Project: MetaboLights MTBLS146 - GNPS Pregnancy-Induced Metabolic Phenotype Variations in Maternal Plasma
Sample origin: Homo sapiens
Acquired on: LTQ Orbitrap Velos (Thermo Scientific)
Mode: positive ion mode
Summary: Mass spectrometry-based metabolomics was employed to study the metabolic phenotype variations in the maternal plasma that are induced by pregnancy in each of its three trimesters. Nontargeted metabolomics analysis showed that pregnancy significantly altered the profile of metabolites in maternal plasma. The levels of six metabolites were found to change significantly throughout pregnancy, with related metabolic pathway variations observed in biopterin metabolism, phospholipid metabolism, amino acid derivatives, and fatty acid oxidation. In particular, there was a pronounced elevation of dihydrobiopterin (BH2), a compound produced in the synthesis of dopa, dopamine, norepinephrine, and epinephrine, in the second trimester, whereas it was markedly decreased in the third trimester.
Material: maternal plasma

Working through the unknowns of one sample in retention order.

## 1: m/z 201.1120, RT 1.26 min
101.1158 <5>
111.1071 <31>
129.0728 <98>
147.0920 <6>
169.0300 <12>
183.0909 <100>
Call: Tentative composition C10H17O4+. A better scan would help confirm this. Some main peaks are unassigned, so the spectrum may be mixed.

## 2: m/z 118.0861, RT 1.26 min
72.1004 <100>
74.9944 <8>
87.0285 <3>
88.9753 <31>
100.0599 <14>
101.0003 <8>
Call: The ion is C5H12NO2+. Some main peaks are unassigned, so the spectrum may be mixed.

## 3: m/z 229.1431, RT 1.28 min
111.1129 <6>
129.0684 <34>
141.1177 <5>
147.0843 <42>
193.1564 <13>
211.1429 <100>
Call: Tentative composition C12H21O4+. A better scan would help confirm this. Some main peaks are unassigned, so the spectrum may be mixed.

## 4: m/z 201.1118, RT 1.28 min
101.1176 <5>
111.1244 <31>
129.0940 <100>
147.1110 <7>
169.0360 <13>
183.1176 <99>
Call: Tentative composition C10H17O4+. A better scan would help confirm this. Some main peaks are unassigned, so the spectrum may be mixed.

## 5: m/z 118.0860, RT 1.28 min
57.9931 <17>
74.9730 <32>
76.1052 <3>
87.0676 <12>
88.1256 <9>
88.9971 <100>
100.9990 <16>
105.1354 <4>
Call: Tentative composition C5H12NO2+. Some main peaks are unassigned, so the spectrum may be mixed.

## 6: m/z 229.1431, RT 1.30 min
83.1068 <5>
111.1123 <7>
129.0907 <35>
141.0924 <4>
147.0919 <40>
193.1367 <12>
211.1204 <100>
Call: Tentative composition C12H21O4+. A better scan would help confirm this. Some main peaks are unassigned, so the spectrum may be mixed.

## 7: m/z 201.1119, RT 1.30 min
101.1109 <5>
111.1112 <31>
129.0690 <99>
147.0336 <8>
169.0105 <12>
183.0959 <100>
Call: Tentative composition C10H17O4+. A better scan would help confirm this. Some main peaks are unassigned, so the spectrum may be mixed.

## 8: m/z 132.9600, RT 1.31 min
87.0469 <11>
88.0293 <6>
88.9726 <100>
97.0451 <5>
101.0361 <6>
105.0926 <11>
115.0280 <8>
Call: Reads as inorganic or metal-containing ion. A better scan would help confirm this.

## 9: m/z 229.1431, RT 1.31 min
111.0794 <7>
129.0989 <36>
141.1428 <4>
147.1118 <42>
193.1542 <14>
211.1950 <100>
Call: Tentative composition C12H21O4+. A better scan would help confirm this. Some main peaks are unassigned, so the spectrum may be mixed.

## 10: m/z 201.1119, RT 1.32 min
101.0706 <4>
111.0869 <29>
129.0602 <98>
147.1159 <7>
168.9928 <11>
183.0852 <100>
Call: Tentative composition C10H17O4+. A better scan would help confirm this. Some main peaks are unassigned, so the spectrum may be mixed.

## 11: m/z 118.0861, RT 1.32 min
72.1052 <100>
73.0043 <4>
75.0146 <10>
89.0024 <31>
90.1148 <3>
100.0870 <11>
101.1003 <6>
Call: Tentative composition C5H12NO2+. Some main peaks are unassigned, so the spectrum may be mixed.

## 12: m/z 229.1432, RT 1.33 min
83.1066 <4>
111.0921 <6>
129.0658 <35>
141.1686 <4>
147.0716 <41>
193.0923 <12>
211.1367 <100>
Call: Tentative composition C12H21O4+. A better scan would help confirm this. Some main peaks are unassigned, so the spectrum may be mixed.

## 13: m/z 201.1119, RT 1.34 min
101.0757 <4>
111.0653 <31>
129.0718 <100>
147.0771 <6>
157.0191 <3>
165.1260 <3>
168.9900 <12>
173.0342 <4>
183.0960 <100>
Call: Tentative composition C10H17O4+. A better scan would help confirm this. Some main peaks are unassigned, so the spectrum may be mixed.

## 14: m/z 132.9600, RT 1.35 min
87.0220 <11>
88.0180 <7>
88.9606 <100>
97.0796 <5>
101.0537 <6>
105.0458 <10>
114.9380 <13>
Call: Reads as inorganic or metal-containing ion. A better scan would help confirm this.

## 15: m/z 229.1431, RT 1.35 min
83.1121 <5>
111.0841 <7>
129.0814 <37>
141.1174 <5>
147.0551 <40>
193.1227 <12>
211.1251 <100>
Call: Tentative composition C12H21O4+. A better scan would help confirm this. Some main peaks are unassigned, so the spectrum may be mixed.

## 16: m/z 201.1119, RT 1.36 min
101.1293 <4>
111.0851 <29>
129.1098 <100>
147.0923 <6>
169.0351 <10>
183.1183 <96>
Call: Tentative composition C10H17O4+. A better scan would help confirm this. Some main peaks are unassigned, so the spectrum may be mixed.

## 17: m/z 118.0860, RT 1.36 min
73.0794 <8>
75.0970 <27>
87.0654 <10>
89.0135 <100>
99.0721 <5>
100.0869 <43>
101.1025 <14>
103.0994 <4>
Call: Tentative composition C5H12NO2+. Some main peaks are unassigned, so the spectrum may be mixed.

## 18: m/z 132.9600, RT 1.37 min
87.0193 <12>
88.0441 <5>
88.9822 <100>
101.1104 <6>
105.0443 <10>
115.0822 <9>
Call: Reads as inorganic or metal-containing ion. A better scan would help confirm this.

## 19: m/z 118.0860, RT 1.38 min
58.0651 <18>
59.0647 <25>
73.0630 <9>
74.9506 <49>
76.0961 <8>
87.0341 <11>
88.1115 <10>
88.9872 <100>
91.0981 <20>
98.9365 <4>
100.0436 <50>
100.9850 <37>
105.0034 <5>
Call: Tentative composition C5H12NO2+. A better scan would help confirm this. Some main peaks are unassigned, so the spectrum may be mixed.

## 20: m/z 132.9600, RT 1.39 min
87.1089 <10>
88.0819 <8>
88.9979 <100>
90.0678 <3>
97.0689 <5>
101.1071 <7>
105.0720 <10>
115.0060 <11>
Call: Reads as inorganic or metal-containing ion. A better scan would help confirm this.

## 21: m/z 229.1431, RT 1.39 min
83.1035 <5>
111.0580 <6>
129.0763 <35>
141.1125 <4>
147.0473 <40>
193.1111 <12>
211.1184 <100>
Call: The ion is C12H21O4+. A better scan would help confirm this. Some main peaks are unassigned, so the spectrum may be mixed.

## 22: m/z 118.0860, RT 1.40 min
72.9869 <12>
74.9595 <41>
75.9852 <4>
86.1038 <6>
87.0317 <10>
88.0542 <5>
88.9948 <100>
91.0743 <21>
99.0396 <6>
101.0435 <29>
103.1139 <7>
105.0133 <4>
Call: Tentative composition C5H12NO2+. Some main peaks are unassigned, so the spectrum may be mixed.

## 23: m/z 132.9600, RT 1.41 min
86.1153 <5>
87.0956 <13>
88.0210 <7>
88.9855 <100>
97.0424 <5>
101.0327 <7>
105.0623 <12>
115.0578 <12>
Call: Reads as inorganic or metal-containing ion. A better scan would help confirm this.

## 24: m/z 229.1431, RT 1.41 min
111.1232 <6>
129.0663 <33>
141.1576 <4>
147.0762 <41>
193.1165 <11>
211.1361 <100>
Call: Likely formula C12H20O4 ([M+H]+, ion C12H21O4+).

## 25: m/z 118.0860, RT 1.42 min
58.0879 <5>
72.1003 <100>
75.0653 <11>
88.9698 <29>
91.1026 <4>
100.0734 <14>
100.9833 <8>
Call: Tentative composition C5H12NO2+. A better scan would help confirm this. Some main peaks are unassigned, so the spectrum may be mixed.

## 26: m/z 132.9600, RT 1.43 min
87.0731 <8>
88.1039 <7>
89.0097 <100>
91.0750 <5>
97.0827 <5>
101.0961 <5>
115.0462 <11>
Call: Reads as inorganic or metal-containing ion. A better scan would help confirm this.

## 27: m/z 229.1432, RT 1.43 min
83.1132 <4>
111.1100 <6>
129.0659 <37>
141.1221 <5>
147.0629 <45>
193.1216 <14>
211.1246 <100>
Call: Tentative composition C12H21O4+. A better scan would help confirm this. Some main peaks are unassigned, so the spectrum may be mixed.

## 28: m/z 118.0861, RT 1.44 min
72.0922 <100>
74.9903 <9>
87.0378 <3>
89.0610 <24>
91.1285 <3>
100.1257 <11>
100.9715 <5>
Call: Tentative composition C5H12NO2+.

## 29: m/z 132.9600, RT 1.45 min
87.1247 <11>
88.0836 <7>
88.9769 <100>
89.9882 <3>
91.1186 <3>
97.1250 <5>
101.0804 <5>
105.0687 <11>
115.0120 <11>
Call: Reads as inorganic or metal-containing ion. A better scan would help confirm this.
